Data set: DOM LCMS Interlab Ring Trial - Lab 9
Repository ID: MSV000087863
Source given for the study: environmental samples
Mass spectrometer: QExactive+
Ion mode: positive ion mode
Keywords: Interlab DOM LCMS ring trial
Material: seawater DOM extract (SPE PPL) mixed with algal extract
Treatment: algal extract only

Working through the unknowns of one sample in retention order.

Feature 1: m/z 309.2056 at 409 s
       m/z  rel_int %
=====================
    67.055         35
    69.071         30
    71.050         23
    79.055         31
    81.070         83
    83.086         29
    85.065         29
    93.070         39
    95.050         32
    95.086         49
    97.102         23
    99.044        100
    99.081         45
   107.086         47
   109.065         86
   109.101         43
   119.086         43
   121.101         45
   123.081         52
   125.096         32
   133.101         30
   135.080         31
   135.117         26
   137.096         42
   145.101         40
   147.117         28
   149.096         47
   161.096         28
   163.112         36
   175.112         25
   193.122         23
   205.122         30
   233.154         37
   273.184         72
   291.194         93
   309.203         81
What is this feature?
Losses from the precursor: 2 H2O to 273.184. Low-mass fragments fit 163.112 C11H15O+, 161.096 C11H13O+, 149.096 C10H13O+, 147.117 C11H15+, 145.101 C11H13+, 137.096 C9H13O+, 135.080 C9H11O+, 125.096 C8H13O+, 123.081 C8H11O+, 121.101 C9H13+, 119.086 C9H11+, 109.101 C8H13+, 109.065 C7H9O+, 107.086 C8H11+, 99.081 C6H11O+, 99.044 C5H7O2+, 97.102 C7H13+, 95.086 C7H11+, 95.050 C6H7O+, 93.070 C7H9+, 85.065 C5H9O+, 83.086 C6H11+, 81.070 C6H9+, 79.055 C6H7+, 71.050 C4H7O+.

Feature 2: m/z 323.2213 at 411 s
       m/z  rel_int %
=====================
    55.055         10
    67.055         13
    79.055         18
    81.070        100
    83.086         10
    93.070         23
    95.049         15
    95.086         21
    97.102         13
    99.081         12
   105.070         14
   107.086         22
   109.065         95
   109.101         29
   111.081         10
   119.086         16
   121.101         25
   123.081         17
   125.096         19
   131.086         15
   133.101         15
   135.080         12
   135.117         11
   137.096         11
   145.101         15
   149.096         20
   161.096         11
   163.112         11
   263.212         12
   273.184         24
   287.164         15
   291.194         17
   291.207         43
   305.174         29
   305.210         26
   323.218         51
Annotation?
Low-mass fragments fit 163.112 C11H15O+, 161.096 C11H13O+, 149.096 C10H13O+, 145.101 C11H13+, 137.096 C9H13O+, 135.117 C10H15+, 135.080 C9H11O+, 133.101 C10H13+, 131.086 C10H11+, 125.096 C8H13O+, 123.081 C8H11O+, 121.101 C9H13+, 119.086 C9H11+, 111.081 C7H11O+, 109.101 C8H13+, 109.065 C7H9O+, 107.086 C8H11+, 105.070 C8H9+, 99.081 C6H11O+, 97.102 C7H13+, 95.086 C7H11+, 95.049 C6H7O+, 93.070 C7H9+, 83.086 C6H11+, 81.070 C6H9+, 79.055 C6H7+.

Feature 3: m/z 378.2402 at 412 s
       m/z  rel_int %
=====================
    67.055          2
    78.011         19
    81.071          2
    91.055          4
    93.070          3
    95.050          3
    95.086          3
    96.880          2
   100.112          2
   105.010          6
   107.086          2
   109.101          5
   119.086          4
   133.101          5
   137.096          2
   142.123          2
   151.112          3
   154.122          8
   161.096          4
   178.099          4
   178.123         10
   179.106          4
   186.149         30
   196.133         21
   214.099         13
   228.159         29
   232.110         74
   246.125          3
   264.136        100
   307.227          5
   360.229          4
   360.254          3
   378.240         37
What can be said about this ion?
Formula candidates: C18H37NO5P+ (score 0.83, explains 83%); C19H37ClNO4+ (score 0.12, explains 89%). The first would be C18H36NO5P as [M+H]+. Under C18H37NO5P+: assigned ions: 264.136 C11H23NO4P+, 232.110 C10H19NO3P+, 196.133 C11H18NO2+, 186.149 C10H20NO2+, 179.106 C11H15O2+, 178.123 C11H16NO+, 154.122 C9H16NO+, 133.101 C10H13+, 109.101 C8H13+.

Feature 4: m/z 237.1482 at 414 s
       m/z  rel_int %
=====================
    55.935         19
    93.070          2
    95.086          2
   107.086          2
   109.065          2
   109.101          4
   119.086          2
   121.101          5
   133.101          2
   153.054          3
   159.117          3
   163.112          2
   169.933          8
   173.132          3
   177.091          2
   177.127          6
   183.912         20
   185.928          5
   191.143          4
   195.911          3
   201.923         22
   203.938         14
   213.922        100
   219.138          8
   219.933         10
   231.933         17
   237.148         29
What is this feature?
Composition C14H21O3+; not identified further. A better scan would help confirm this. Much of the strong signal is not assigned to this ion.

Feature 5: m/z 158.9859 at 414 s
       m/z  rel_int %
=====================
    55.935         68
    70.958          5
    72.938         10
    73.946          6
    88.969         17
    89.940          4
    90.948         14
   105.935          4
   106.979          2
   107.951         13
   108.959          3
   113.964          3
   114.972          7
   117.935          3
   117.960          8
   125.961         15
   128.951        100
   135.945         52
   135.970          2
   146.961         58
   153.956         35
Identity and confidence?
Reads as inorganic or metal-containing ion. Estimated probability 0.80.

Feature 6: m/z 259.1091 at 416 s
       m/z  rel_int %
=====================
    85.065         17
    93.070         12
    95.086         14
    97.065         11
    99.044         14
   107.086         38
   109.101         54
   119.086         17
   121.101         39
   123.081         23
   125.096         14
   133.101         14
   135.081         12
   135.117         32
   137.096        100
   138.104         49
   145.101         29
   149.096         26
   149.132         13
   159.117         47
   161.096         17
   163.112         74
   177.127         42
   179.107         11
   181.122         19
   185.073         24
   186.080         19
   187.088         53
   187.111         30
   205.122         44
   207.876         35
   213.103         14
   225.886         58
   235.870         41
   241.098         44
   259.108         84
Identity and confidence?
Losses from the precursor: H2O to 241.098. Low-mass fragments fit 163.112 C11H15O+, 161.096 C11H13O+, 159.117 C12H15+, 149.096 C10H13O+, 145.101 C11H13+, 137.096 C9H13O+, 135.117 C10H15+, 135.081 C9H11O+, 133.101 C10H13+, 125.096 C8H13O+, 123.081 C8H11O+, 121.101 C9H13+, 119.086 C9H11+, 109.101 C8H13+, 107.086 C8H11+, 99.044 C5H7O2+, 97.065 C6H9O+, 95.086 C7H11+, 93.070 C7H9+, 85.065 C5H9O+.

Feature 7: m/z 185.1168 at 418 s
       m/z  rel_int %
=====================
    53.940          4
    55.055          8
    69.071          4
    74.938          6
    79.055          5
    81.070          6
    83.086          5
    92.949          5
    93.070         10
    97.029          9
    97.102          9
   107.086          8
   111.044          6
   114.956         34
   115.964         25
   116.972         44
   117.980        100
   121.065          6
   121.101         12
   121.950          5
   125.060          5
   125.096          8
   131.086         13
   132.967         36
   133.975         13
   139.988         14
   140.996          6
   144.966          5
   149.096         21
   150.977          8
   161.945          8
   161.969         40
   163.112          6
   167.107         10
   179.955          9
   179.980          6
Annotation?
C10H17O3+; most likely C10H16O3 as [M+H]+. No structure assigned. Much of the strong signal is not assigned to this ion.

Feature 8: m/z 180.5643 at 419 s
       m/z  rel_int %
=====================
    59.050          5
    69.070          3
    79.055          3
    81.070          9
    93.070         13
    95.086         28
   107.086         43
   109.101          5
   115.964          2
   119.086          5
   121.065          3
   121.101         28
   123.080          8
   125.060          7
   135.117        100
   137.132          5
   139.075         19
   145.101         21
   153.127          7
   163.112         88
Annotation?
No annotation.

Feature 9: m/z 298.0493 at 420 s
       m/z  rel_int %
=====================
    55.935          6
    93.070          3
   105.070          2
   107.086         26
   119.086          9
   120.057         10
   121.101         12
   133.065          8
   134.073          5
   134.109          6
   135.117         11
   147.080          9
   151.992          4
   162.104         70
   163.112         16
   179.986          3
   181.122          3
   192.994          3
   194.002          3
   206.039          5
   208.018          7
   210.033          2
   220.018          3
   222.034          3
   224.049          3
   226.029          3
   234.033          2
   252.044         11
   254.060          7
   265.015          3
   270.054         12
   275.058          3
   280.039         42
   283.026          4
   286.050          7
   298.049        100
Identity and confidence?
Losses from the precursor: H2O to 280.039, CO to 270.054, CH2O2 to 252.044. Low-mass fragments fit 147.080 C10H11O+, 119.086 C9H11+, 107.086 C8H11+.

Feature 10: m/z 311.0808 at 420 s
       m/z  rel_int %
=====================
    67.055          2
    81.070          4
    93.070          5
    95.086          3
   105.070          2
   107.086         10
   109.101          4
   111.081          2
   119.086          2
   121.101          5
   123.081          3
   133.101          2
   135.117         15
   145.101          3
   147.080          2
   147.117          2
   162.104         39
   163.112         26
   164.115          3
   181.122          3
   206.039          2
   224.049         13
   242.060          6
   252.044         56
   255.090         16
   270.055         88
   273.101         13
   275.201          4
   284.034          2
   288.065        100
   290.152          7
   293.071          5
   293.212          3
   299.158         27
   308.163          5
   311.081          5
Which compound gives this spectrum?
Low-mass fragments fit 163.112 C11H15O+, 135.117 C10H15+, 107.086 C8H11+, 93.070 C7H9+.

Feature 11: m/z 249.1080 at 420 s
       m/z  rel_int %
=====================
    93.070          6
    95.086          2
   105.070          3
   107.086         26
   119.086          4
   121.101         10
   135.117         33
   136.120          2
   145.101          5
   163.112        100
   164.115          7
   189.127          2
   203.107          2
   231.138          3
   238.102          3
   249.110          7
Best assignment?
Low-mass fragments fit 163.112 C11H15O+, 135.117 C10H15+, 121.101 C9H13+, 107.086 C8H11+.

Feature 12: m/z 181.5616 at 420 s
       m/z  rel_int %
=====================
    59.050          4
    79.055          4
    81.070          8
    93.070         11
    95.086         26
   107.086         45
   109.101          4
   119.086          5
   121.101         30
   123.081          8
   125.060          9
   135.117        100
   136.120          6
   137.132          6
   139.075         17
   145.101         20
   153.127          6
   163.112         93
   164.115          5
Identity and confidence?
Unknown.

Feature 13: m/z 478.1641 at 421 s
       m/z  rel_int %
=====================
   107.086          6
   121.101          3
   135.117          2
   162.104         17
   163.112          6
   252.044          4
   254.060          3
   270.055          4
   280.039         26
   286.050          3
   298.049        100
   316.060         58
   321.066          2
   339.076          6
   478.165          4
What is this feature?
Low-mass fragments fit 163.112 C11H15O+, 107.086 C8H11+.

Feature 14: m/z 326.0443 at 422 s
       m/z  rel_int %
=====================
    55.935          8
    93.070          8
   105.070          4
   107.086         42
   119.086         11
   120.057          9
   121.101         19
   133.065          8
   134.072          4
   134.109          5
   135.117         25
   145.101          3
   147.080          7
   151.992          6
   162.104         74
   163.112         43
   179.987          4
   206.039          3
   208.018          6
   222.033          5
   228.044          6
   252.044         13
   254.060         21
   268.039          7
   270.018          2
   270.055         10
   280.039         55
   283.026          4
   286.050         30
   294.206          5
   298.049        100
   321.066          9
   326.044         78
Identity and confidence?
Probably not a sample metabolite as such: iron adduct ion, FeC13H18O6+. Estimated probability 0.55.

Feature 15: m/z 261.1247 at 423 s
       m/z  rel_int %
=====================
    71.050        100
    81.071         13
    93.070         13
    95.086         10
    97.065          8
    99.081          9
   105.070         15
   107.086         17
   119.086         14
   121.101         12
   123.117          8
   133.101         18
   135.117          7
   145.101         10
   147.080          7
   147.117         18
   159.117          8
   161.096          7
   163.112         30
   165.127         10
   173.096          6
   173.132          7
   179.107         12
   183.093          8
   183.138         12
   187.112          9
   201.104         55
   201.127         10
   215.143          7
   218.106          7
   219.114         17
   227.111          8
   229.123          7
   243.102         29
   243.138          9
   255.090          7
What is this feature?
Losses from the precursor: C2H2O to 219.114, C2H4O2 to 201.104. Low-mass fragments fit 173.132 C13H17+, 165.127 C11H17O+, 163.112 C11H15O+, 161.096 C11H13O+, 159.117 C12H15+, 147.117 C11H15+, 147.080 C10H11O+, 145.101 C11H13+, 135.117 C10H15+, 133.101 C10H13+, 123.117 C9H15+, 121.101 C9H13+, 119.086 C9H11+, 107.086 C8H11+, 105.070 C8H9+, 99.081 C6H11O+, 97.065 C6H9O+, 95.086 C7H11+, 93.070 C7H9+.
